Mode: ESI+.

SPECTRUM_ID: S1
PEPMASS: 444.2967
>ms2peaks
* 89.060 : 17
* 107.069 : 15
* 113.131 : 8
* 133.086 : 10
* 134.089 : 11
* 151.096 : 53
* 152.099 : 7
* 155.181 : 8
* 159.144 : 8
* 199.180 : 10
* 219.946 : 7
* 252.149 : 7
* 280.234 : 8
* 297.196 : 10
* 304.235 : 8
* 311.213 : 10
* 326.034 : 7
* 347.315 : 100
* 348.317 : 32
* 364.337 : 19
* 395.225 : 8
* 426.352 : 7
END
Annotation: Neutral losses: SO3 to 364.337. C20H46NO7S+; most likely C20H42O7S as [M+NH4]+. No structure assigned. Likely class: Organic sulfuric acids and derivatives. This scan alone may not settle the call. Estimated probability 0.91. tR 422 s.
Structure candidates for C20H42O7S [M+NH4]+, most likely first: 2-[2-(2-tetradecoxyethoxy)ethoxy]ethyl hydrogen sulfate, CCCCCCCCCCCCCCOCCOCCOCCOS(=O)(=O)O 45% | none of these 55%

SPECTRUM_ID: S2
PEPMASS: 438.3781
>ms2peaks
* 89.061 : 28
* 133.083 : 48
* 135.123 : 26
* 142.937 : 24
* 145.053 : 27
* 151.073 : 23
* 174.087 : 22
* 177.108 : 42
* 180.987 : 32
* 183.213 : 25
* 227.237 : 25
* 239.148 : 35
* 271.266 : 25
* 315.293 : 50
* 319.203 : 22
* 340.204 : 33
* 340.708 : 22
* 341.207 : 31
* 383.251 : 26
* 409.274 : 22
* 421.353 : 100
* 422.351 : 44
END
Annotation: Neutral losses: NH3 to 421.353. Ion formula C23H52NO6+; adduct and structure open. This scan alone may not settle the call. Much of the strong signal is not assigned to this ion. tR 423 s.

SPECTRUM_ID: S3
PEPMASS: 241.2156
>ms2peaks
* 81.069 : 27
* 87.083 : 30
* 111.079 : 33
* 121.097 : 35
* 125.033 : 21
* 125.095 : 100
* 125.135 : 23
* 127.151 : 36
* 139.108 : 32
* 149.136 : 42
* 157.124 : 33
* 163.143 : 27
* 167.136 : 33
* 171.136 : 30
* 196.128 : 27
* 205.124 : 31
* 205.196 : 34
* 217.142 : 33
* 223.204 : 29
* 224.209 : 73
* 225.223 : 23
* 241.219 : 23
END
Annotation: Neutral losses: H2O to 223.204. Main product ions: 205.196 C15H25+, 157.124 C9H17O2+, 125.095 C8H13O+, 111.079 C7H11O+. C15H29O2+; most likely C15H28O2 as [M+H]+. No structure assigned. Much of the strong signal is not assigned to this ion. tR 425 s.

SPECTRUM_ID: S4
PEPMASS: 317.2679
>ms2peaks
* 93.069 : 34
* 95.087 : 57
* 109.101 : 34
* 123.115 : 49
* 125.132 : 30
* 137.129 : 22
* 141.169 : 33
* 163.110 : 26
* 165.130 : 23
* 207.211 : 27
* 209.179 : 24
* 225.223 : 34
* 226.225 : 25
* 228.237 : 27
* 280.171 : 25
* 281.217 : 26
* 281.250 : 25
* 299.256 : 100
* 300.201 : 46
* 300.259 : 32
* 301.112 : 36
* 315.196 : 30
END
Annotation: Neutral losses: H2O to 299.256. Peaks explained: 299.256 C18H35O3+, 123.115 C9H15+, 95.087 C7H11+, 93.069 C7H9+. C18H37O4+; most likely C18H36O4 as [M+H]+. No structure assigned. tR 426 s.

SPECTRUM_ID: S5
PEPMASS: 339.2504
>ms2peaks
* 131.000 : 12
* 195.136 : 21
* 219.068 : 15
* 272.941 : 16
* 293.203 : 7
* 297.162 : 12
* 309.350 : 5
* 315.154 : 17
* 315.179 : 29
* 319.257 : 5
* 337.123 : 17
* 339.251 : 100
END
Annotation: Ion formula C18H36NaO4+; adduct and structure open. This ion alone may not settle the call. tR 426 s.

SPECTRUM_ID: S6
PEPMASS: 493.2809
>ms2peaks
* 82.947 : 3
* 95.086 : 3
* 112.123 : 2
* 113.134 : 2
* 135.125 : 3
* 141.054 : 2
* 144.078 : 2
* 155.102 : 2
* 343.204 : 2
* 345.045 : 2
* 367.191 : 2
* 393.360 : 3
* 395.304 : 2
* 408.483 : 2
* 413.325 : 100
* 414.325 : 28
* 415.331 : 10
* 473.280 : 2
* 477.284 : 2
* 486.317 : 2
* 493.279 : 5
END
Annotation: Neutral losses: SO3 to 413.325. C22H46NaO8S+; most likely C22H46O8S as [M+Na]+. No structure assigned. Likely class: Organic sulfuric acids and derivatives. Estimated probability 0.80. tR 426 s.
Structure candidates for C22H46O8S [M+Na]+, most likely first: CCCCCCCCCCCCCCOCCOCCOCCOCCOS(=O)(=O)O 51% | none of these 49%

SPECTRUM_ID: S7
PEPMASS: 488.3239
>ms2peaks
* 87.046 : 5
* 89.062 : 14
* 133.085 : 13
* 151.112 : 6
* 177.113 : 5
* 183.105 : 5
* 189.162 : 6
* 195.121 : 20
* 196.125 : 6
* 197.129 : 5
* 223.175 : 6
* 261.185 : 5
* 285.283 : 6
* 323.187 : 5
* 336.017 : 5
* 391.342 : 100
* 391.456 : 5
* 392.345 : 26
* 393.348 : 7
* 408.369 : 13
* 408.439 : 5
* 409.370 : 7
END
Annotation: Neutral losses: SO3 to 408.369. Tentatively CCCCCCCCCCCCCCOCCOCCOCCOCCOS(=O)(=O)O or a related isomer (C22H46O8S, [M+NH4]+). Likely class: Organic sulfuric acids and derivatives. This scan alone may not settle the call. Estimated probability 0.58. tR 427 s.
Structure candidates for C22H46O8S [M+NH4]+, most likely first: CCCCCCCCCCCCCCOCCOCCOCCOCCOS(=O)(=O)O 58% | none of these 42%

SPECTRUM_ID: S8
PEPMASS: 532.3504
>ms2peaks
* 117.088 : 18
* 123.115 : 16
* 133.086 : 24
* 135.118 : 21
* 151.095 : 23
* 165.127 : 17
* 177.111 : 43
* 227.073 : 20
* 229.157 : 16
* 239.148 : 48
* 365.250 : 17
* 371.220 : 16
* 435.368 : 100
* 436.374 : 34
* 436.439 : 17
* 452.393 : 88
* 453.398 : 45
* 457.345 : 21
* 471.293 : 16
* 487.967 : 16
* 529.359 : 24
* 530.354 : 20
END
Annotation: Neutral losses: SO3 to 452.393. Best ion formula, uncertain: C24H54NO9S+. This scan alone may not settle the call. tR 429 s.

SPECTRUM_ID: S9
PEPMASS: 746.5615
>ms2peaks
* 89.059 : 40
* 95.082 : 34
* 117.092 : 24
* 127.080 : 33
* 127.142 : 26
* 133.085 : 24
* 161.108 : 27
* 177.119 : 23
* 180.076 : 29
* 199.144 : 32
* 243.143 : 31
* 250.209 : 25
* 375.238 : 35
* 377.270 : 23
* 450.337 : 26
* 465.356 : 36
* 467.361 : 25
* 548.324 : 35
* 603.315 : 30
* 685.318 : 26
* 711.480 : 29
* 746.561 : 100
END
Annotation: Best ion formula, uncertain: C37H80NO13+. This scan alone may not settle the call. Much of the strong signal is not assigned to this ion. tR 429 s.

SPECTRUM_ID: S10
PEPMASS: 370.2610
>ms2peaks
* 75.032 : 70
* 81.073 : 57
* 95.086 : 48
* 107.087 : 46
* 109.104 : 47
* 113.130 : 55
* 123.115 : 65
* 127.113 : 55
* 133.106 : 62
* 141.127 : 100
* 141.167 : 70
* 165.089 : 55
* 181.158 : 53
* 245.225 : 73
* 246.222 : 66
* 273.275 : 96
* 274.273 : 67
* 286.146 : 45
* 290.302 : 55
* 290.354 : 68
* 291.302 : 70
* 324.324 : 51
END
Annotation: Best ion formula, uncertain: C20H36NO5+. This spectrum alone may not be enough to confirm it. tR 429 s.

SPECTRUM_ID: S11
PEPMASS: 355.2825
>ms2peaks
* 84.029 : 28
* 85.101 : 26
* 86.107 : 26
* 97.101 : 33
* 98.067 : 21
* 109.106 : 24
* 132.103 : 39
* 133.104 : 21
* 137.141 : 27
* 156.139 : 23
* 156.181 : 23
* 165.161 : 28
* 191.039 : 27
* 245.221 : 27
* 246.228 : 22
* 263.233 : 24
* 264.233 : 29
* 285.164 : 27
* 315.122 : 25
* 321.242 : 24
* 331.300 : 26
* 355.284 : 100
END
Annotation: Best ion formula, uncertain: C21H39O4+. This scan alone may not settle the call. Much of the strong signal is not assigned to this ion. tR 429 s.

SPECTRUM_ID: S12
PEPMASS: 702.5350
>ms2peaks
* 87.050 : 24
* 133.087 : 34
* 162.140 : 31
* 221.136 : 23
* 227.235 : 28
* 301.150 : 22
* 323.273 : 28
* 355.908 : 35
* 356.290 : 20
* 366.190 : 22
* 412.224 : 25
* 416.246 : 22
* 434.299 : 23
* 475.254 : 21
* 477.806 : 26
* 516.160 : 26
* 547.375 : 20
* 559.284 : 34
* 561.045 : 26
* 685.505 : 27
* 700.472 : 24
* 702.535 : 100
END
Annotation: Neutral losses: NH3 to 685.505. Best ion formula, uncertain: C35H76NO12+. This scan alone may not settle the call. tR 430 s.

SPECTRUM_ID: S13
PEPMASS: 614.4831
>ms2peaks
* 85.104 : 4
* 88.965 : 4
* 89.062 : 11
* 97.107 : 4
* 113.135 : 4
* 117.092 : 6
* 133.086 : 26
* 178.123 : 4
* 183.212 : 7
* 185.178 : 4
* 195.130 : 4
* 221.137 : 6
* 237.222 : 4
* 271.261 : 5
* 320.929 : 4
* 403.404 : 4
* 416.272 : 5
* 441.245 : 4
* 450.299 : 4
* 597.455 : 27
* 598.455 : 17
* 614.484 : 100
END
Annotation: Neutral losses: NH3 to 597.455. Main product ions: 598.455 C30H64NO10+, 597.455 C31H65O10+, 183.212 C13H27+, 133.086 C6H13O3+. Best ion formula, uncertain: C31H68NO10+. Estimated probability 0.65. tR 431 s.

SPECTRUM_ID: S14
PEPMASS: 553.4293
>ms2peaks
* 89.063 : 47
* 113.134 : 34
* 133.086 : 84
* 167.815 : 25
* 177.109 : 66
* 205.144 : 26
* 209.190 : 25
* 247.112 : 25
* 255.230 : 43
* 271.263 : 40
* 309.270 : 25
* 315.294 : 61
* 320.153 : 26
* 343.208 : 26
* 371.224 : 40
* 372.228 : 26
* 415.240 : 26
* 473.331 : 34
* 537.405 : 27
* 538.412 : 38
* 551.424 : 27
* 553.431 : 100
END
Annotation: Ion formula C29H61O9+; adduct and structure open. This scan alone may not settle the call. Much of the strong signal is not assigned to this ion. tR 432 s.

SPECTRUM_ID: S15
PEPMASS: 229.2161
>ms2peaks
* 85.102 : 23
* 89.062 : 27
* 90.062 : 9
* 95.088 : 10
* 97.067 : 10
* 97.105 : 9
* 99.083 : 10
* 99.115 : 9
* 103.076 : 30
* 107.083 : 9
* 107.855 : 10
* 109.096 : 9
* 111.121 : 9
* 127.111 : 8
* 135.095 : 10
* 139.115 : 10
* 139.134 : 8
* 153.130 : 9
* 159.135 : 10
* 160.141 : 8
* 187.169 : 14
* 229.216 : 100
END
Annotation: Neutral losses: C3H6 to 187.169. Assigned ions: 187.169 C11H23O2+, 127.111 C8H15O+, 103.076 C5H11O2+, 85.102 C6H13+. Ion formula C14H29O2+; adduct and structure open. tR 433 s.

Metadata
Source: Homo sapiens
Instrument: maXis
Sample metadata: time: week 6.5; treatment: common beauty products applied; material: skin swab, Face; clinical group: healthy; method: C18 positive ESI, maXis Q-TOF
Data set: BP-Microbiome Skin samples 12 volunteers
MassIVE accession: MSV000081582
